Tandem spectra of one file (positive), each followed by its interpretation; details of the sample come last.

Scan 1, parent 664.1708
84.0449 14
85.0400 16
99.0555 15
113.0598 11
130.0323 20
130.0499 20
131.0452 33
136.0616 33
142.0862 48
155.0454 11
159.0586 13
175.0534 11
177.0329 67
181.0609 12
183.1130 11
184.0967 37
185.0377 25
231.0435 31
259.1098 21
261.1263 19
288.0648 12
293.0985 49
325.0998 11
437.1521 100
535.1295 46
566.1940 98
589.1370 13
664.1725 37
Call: Losses from the precursor: C5H7NO3 to 535.1295. Low-mass fragments fit 155.0454 C6H7N2O3+, 130.0499 C5H8NO3+, 99.0555 C4H7N2O+, 85.0400 C3H5N2O+, 84.0449 C4H6NO+. Formula: undetermined. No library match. Eluted at 1.0 min.

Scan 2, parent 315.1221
60.9514 2
70.0659 3
73.0290 2
84.0450 3
84.0809 3
105.0338 45 C7H5O+
130.0505 2
149.0597 100 C9H9O2+
152.0573 4
154.9420 3
172.9526 8
190.9625 4
198.9742 6
214.9902 3
216.9851 9
280.0559 3
302.7249 3
Call: [M+H]+ of C18H18O5; best candidate, uncertain: Diethylene glycol dibenzoate, O=C(OCCOCCOC(=O)c1ccccc1)c1ccccc1. Estimated probability 0.67. Eluted at 1.0 min.
Chance of each structure for C18H18O5 [M+H]+: Diethylene glycol dibenzoate, O=C(OCCOCCOC(=O)c1ccccc1)c1ccccc1 (67%) | something else (33%)

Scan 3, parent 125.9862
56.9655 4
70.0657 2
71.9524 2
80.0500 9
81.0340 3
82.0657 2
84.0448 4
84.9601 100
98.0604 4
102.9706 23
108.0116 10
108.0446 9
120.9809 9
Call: Probably not a sample metabolite as such: calcium adduct ion, CaC3H4NO2+. Estimated probability 0.65. Eluted at 1.0 min.

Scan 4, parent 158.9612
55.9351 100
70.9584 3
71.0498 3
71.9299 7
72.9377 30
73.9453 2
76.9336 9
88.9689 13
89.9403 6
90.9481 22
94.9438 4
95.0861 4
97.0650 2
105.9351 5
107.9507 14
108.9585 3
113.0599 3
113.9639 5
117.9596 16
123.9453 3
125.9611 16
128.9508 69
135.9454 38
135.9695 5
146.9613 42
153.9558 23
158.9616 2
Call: Reads as inorganic or metal-containing ion. Estimated probability 0.80. Eluted at 1.0 min.

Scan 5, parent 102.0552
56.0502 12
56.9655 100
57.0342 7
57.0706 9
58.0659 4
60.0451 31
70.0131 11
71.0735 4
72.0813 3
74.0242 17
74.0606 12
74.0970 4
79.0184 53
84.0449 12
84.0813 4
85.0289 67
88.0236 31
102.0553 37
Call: Best ion formula, uncertain: C4H8NO2+. May be an in-source fragment. Eluted at 1.0 min.

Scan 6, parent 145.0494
53.0393 8 C4H5+
55.0186 3
57.0342 4 C3H5O+
59.9412 20
62.9298 8
71.0497 34 C4H7O+
75.9360 5
77.9516 2
81.0340 9 C5H5O+
84.9604 3
85.0289 5 C4H5O2+
93.9462 2
99.0444 100 C5H7O2+
115.9541 10
116.9622 3
117.9700 9
121.9663 20
122.0193 16
127.0391 24 C6H7O3+
132.9566 6
133.9645 8
145.0496 16 precursor
Call: Composition C6H9O4+; not identified further. A better scan would help confirm this. Estimated probability 0.98. Eluted at 1.1 min.

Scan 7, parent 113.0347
67.0549 2
68.0503 1
69.0341 1
70.0294 35 C3H4NO+
70.0657 1
71.0498 1
90.0012 2
95.0244 3 C4H3N2O+
95.0493 1
96.0084 21 C4H2NO2+
99.0062 1
113.0348 100 precursor
Call: [M+H]+ of C4H4N2O2; best candidate, uncertain: Uracil, O=c1cc[nH]c(=O)[nH]1. Estimated probability 0.66. Eluted at 1.1 min.
Chance of each structure for C4H4N2O2 [M+H]+: Uracil, O=c1cc[nH]c(=O)[nH]1 (66%) | something else (34%)

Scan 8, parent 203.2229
55.0549 3
55.9351 2
56.9655 2
58.0659 10 C3H8N+
70.0655 2
72.0815 7 C4H10N+
79.0548 3
84.0812 28 C5H10N+
86.0969 16 C5H12N+
97.1018 2
112.1123 100
115.9542 6
125.0963 3
128.9511 3
129.1387 78 C7H17N2+
130.9666 3
133.9649 6
133.9749 4
146.9613 2
148.9771 6
156.9742 2
161.0959 3
179.9580 2
179.9904 4
198.0014 2
203.2232 17 precursor
Call: [M+H]+ of C10H26N4; best candidate, uncertain: Spermine, NCCCNCCCCNCCCN. Estimated probability 0.55. Eluted at 1.1 min.
Chance of each structure for C10H26N4 [M+H]+: Spermine, NCCCNCCCCNCCCN (55%) | something else (45%)

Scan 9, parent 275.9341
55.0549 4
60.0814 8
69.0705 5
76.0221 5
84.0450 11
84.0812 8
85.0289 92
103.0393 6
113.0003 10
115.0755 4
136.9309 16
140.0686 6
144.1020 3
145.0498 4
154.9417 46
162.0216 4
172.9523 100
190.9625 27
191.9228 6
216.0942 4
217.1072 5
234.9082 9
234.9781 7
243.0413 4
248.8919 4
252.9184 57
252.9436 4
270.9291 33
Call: Low-mass fragments fit 69.0705 C5H9+, 60.0814 C3H10N+. Formula: undetermined. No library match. Eluted at 1.1 min.

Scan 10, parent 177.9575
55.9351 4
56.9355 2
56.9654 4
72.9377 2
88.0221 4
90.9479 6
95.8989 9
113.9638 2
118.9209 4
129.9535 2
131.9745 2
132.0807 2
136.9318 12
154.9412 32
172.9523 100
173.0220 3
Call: Reads as inorganic or metal-containing ion. Estimated probability 0.80. Eluted at 1.1 min.

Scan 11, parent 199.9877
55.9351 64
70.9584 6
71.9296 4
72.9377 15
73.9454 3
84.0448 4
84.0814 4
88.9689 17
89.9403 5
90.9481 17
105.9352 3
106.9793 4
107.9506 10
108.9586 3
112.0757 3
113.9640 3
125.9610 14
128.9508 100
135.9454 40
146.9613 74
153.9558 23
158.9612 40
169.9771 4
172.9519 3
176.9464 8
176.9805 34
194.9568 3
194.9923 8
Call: Reads as inorganic or metal-containing ion. Estimated probability 0.80. Eluted at 1.2 min.

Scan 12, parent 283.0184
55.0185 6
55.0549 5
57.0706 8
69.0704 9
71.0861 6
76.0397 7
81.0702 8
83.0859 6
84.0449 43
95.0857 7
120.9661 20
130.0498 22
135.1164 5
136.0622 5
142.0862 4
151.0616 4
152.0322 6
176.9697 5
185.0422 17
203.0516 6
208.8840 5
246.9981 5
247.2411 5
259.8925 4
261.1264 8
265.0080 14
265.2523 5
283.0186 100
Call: C6H13NaO9P+; most likely C6H13O9P as [M+Na]+. No structure assigned. Eluted at 1.2 min.

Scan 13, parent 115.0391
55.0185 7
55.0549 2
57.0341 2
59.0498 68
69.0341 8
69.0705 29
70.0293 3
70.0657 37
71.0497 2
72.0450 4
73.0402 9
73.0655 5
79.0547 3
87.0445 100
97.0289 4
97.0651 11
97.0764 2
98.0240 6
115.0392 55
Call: Losses from the precursor: CO to 87.0445. Low-mass fragments fit 87.0445 C4H7O2+, 73.0402 C2H5N2O+, 69.0341 C4H5O+, 59.0498 C3H7O+, 55.0185 C3H3O+. Formula: undetermined. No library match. Eluted at 1.3 min.

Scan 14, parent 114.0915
55.0185 1 C3H3O+
55.0549 1 C4H7+
56.9654 1
68.0501 20 C4H6N+
69.0341 2 C4H5O+
69.0705 8 C5H9+
70.0293 2 C3H4NO+
71.0327 3
71.0496 1 C4H7O+
72.0450 2 C3H6NO+
72.0814 2 C4H10N+
72.9377 22
73.0474 1
79.0548 8 C6H7+
86.0605 5 C4H8NO+
86.0717 5
86.0967 1 C5H12N+
90.9481 11
91.0011 2
91.0579 3
96.0448 2
96.0812 6 C6H10N+
97.0116 2
97.0651 2 C6H9O+
100.0062 1
104.0822 1
108.9585 2
114.0915 100 precursor
Call: [M+H]+ of C6H11NO; best candidate, uncertain: Caprolactam, OC1=NCCCCC1. Estimated probability 0.67. Eluted at 1.3 min.
Chance of each structure: Caprolactam, OC1=NCCCCC1 as [M+H]+ (67%) | Aminocaproic acid, NCCCCCC(=O)O as [M+H-H2O]+ (4%) | something else (29%)

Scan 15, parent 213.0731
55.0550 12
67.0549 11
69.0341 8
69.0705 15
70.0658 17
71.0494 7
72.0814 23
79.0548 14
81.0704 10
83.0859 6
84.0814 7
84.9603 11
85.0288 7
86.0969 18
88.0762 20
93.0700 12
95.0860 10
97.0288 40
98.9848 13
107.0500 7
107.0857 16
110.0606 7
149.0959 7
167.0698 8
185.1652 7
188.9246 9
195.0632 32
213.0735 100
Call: Losses from the precursor: H2O to 195.0632. Low-mass fragments fit 85.0288 C4H5O2+, 83.0859 C6H11+, 81.0704 C6H9+, 71.0494 C4H7O+, 69.0705 C5H9+, 69.0341 C4H5O+, 67.0549 C5H7+, 55.0550 C4H7+. Formula: undetermined. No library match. Eluted at 1.3 min.

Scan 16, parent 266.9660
56.9655 2
64.9793 3
69.9281 4
82.9898 3
98.9846 32 H4O4P+
120.0450 2
122.9845 5 C2H4O4P+
140.9947 100 C2H6O5P+
168.9896 73 C3H6O6P+
172.9515 5
190.9626 2
192.9114 4
210.9223 3
220.9064 9
248.9560 5 C3H7O9P2+
266.9666 8 precursor
Call: Tentatively 2,3-Bisphosphoglyceric acid, O=C(O)C(COP(=O)(O)O)OP(=O)(O)O or a related isomer (C3H8O10P2, [M+H]+). Estimated probability 0.62. Eluted at 1.3 min.
Chance of each structure for C3H8O10P2 [M+H]+: 2,3-Bisphosphoglyceric acid, O=C(O)C(COP(=O)(O)O)OP(=O)(O)O (48%) | 1,3-Bisphosphoglyceric acid, O=C(OP(=O)(O)O)C(O)COP(=O)(O)O (9%) | (1,2-dihydroxy-3-oxo-3-phosphonooxypropyl)phosphonic acid, O=C(OP(=O)(O)O)C(O)C(O)P(=O)(O)O (3%) | something else (40%)

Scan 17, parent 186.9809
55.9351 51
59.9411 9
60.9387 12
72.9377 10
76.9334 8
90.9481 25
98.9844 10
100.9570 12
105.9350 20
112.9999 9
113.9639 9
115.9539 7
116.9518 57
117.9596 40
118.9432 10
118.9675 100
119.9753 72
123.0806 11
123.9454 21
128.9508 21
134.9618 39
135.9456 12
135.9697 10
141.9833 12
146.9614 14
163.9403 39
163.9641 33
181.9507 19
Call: Reads as inorganic or metal-containing ion. Estimated probability 0.80. Eluted at 1.4 min.

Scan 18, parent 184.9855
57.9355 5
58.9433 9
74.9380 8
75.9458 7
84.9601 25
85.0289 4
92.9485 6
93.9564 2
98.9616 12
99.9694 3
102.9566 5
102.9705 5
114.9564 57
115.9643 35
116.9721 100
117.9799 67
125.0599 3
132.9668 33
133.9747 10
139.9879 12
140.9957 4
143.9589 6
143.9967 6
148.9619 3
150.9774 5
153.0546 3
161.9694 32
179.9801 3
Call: Reads as inorganic or metal-containing ion. Estimated probability 0.80. Eluted at 1.4 min.

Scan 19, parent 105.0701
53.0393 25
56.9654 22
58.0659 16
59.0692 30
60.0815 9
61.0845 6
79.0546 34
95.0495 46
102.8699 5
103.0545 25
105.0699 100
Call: Composition C8H9+; not identified further. Eluted at 1.4 min.

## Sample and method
Organism: Golden Syrian hamster
MS platform: Q Exactive Plus
Run details: method: C8 column, positive mode, Q Exactive Plus; treatment: no antibiotics; material: liver; health: infected with Leishmania donovani
Dataset: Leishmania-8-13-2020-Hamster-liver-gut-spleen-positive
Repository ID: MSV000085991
